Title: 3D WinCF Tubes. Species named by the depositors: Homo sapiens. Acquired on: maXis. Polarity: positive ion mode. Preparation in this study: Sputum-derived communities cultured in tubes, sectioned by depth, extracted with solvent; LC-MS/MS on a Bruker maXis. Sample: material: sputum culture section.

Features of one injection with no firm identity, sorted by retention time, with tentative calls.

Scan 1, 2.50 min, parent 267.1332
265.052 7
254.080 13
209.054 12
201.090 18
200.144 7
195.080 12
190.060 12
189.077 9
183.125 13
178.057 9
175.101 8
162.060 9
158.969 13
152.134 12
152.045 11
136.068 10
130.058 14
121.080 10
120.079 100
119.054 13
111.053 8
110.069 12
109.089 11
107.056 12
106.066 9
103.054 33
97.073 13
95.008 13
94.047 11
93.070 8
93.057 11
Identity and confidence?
By mass alone: 106.066 C7H8N+, 103.054 C8H7+, 93.070 C7H9+. Ranked ion formulas (unconfirmed): C13H19N2O4+ (47% of fragment height).

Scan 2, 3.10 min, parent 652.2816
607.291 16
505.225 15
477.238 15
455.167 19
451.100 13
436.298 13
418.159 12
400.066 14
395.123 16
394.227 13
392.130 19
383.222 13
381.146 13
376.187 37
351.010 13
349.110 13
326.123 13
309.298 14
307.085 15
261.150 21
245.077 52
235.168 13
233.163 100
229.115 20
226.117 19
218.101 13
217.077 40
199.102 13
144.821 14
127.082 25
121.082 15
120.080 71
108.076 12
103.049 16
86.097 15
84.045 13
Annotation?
Best ion formula, uncertain: C29H42N5O12+.
Candidates for C29H41N5O12 [M+H]+, with the chance of each: CCC(C)C(NC(=O)C(N)Cc1ccccc1)C(=O)NC(CC(=O)O)C(=O)NC(CCC(=O)O)C(=O)NC(CCC(=O)O)C(=O)O (in silico): 0.11; none of these: 0.89

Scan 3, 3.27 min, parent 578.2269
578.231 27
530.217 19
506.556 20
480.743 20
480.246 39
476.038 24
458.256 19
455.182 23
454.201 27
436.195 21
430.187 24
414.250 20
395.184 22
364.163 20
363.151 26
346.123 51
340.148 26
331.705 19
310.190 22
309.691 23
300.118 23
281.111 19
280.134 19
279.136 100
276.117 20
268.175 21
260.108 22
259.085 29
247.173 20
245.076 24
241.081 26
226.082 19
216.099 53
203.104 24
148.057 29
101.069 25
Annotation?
Neutral losses: H3PO4 to 480.246. By mass alone: 101.069 C4H9N2O+.

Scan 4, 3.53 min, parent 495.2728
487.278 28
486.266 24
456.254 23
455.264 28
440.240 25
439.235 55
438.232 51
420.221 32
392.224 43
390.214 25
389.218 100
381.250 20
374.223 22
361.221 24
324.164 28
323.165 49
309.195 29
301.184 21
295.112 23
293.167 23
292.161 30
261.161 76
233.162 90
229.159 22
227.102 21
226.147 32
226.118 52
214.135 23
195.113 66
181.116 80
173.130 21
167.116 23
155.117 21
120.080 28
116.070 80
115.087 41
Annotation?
By mass alone: 116.070 C5H10NO2+, 115.087 C5H11N2O+.

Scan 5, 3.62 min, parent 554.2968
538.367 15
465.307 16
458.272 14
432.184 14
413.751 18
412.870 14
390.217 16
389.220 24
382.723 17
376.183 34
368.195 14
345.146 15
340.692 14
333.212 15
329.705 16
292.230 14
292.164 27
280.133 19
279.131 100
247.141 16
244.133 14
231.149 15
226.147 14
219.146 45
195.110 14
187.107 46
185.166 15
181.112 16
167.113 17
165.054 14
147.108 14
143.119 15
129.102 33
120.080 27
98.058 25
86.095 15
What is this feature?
By mass alone: 120.080 C8H10N+, 86.095 C5H12N+.

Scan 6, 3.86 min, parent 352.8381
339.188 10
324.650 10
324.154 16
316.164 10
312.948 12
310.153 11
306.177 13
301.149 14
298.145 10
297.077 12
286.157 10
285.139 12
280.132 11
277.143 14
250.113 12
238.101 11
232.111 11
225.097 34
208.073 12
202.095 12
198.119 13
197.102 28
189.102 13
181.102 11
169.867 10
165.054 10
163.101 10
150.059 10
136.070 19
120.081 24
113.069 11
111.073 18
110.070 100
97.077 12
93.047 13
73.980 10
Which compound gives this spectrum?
By mass alone: 120.081 C8H10N+, 97.077 C5H9N2+.

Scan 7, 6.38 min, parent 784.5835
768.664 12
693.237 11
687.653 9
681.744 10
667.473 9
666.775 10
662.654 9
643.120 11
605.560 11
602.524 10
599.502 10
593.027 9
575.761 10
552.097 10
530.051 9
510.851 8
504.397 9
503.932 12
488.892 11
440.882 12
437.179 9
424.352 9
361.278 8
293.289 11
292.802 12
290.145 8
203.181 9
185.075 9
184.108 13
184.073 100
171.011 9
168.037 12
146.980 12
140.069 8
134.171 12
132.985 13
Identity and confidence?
Probably PC 36:3, C44H82NO8P, as [M+H]+. Some main peaks are unassigned, so the spectrum may be mixed.

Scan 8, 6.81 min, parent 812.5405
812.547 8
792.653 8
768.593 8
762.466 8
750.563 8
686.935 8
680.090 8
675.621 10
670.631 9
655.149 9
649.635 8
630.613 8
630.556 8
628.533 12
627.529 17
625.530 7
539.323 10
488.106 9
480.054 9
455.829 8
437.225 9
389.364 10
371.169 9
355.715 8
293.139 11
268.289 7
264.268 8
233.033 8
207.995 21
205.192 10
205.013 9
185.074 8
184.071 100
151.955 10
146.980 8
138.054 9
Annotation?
Tentatively the lipid PS 38:4 (C44H78NO10P, [M+H]+).
